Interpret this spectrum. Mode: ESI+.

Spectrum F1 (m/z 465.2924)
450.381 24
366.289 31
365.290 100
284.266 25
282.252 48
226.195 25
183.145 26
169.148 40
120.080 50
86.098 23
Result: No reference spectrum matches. No confident formula. Small ions: 86.098 C5H12N+. Possible markers: 86.098 (leucine or isoleucine immonium). It comes off at 5.3 min.

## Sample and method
Source given for the study: environmental samples
Mass spectrometer: maXis
Preparation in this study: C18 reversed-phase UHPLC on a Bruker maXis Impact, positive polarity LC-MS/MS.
Material: bacterial isolate
Setting: cave
Data set: Cave Bacteria Metabolic Profiling
